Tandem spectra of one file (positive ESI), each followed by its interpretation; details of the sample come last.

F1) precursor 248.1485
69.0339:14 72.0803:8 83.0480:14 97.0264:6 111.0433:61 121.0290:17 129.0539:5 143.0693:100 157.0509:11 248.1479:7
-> Low-mass fragments fit 72.0803 C4H10N+, 69.0339 C4H5O+. No confident formula. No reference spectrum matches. Retention time: 0.3 min.

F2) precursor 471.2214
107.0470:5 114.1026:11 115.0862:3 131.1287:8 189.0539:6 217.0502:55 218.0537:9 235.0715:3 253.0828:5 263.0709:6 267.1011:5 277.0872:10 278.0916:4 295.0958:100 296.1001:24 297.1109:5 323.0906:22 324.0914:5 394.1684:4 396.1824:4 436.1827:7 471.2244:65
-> Ion C24H31N4O6+, likely [M+H]+ of C24H30N4O6; structure open. Retention time: 3.2 min.
Assigned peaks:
  471.2244 = precursor
  323.0906 = C19H15O5+ (loss of C5H16N4O)
  297.1109 = C18H17O4+ (loss of C6H14N4O2)
  295.0958 = C18H15O4+ (loss of C6H16N4O2)
  267.1011 = C17H15O3+
  189.0539 = C11H9O3+
  131.1287 = C5H15N4+
  114.1026 = C5H12N3+

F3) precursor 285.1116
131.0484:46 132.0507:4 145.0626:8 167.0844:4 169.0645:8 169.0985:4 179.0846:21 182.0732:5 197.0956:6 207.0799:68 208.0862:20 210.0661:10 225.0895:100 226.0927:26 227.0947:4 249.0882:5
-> Ion formula C17H17O4+; adduct and structure open. Retention time: 3.5 min.

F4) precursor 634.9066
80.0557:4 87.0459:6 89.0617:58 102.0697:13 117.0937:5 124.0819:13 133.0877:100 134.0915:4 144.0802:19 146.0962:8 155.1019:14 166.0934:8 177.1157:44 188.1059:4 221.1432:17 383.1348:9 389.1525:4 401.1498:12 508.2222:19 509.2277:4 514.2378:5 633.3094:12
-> Low-mass fragments fit 146.0962 C10H12N+, 144.0802 C10H10N+. No confident formula. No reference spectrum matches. Retention time: 4.2 min.

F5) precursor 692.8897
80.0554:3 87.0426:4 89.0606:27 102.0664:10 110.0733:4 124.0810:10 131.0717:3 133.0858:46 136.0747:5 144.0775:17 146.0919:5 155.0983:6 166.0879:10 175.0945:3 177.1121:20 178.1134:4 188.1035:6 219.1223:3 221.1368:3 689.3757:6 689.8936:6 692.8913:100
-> Low-mass fragments fit 146.0919 C5H12N3O2+, 133.0858 C6H13O3+. Possible markers: 133.0858 (polyethylene glycol unit). No confident formula. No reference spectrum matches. Retention time: 4.3 min.

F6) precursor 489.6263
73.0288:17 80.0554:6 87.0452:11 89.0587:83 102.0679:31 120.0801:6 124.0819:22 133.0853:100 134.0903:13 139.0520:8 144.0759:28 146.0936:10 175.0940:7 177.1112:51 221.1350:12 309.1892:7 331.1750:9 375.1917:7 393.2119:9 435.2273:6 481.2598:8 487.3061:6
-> Low-mass fragments fit 144.0759 C5H10N3O2+, 133.0853 C6H13O3+, 120.0801 C8H10N+, 73.0288 C3H5O2+. Possible markers: 133.0853 (polyethylene glycol unit). No confident formula. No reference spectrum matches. Retention time: 4.3 min.

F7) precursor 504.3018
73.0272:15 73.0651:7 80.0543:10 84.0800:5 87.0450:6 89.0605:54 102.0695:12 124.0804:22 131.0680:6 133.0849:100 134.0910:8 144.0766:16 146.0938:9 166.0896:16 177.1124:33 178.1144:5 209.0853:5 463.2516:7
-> Low-mass fragments fit 144.0766 C5H10N3O2+, 73.0651 C4H9O+. No confident formula. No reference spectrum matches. Retention time: 4.4 min.

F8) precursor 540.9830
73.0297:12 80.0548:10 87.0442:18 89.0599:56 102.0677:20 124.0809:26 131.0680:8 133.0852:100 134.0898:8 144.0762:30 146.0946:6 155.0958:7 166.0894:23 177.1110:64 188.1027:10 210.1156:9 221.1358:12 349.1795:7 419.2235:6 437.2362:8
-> Low-mass fragments fit 144.0762 C5H10N3O2+, 133.0852 C6H13O3+, 89.0599 C4H9O2+, 87.0442 C4H7O2+. Possible markers: 133.0852 (polyethylene glycol unit), 89.0599 (polyethylene glycol unit). No confident formula. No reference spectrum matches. Retention time: 4.4 min.

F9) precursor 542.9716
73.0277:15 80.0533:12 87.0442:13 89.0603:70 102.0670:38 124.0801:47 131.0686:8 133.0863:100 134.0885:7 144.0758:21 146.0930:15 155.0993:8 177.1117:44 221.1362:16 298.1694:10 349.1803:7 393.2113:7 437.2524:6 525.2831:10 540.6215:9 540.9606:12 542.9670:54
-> Low-mass fragments fit 87.0442 C4H7O2+, 73.0277 C3H5O2+. No confident formula. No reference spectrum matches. Retention time: 4.4 min.

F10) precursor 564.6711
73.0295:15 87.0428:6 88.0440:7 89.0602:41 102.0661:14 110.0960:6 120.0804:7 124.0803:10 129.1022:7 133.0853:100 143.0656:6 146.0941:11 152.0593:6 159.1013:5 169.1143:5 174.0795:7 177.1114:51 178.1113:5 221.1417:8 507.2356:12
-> Low-mass fragments fit 159.1013 C8H15O3+, 133.0853 C6H13O3+, 129.1022 C6H13N2O+, 120.0804 C8H10N+, 110.0960 C7H12N+, 102.0661 C3H8N3O+. Possible markers: 133.0853 (polyethylene glycol unit). No confident formula. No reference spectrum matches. Retention time: 4.5 min.

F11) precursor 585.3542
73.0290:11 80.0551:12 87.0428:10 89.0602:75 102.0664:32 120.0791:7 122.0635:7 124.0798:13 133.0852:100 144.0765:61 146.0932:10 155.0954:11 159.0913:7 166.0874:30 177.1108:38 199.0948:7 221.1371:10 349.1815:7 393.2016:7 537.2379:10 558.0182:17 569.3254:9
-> Low-mass fragments fit 159.0913 C10H11N2+, 144.0765 C5H10N3O2+, 102.0664 C3H8N3O+. No confident formula. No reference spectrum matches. Retention time: 4.5 min.

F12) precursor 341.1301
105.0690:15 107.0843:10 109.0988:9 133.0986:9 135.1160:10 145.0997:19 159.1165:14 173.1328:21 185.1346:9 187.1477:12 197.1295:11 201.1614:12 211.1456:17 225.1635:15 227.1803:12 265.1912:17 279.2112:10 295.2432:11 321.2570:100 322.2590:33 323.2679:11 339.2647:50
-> Low-mass fragments fit 159.1165 C12H15+, 135.1160 C10H15+. No confident formula. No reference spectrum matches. Retention time: 5.9 min.

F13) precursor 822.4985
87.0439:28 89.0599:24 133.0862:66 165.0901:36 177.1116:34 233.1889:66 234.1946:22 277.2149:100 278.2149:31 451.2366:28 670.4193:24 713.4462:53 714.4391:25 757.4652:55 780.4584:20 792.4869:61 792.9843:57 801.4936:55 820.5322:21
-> Precursor loses CH2O to 792.4869. Low-mass fragments fit 133.0862 C6H13O3+, 89.0599 C4H9O2+, 87.0439 C4H7O2+. Possible markers: 133.0862 (polyethylene glycol unit), 89.0599 (polyethylene glycol unit). No confident formula. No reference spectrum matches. Retention time: 8.8 min.

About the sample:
Species: Homo sapiens
Mass spectrometer: maXis
Preparation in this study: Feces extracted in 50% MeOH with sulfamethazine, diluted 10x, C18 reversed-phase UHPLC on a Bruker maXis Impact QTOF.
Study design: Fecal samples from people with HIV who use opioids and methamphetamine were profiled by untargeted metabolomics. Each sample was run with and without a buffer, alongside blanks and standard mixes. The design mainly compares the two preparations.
Sample: material: feces; treatment: with buffer; clinical group: HIV infection with opioid and methamphetamine addiction; extract: 50% methanol; method: C18 RP-UHPLC, Bruker maXis Impact
Project: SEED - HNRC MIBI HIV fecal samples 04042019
Tags: CMI, SEED, HIV, fecal, Human
MassIVE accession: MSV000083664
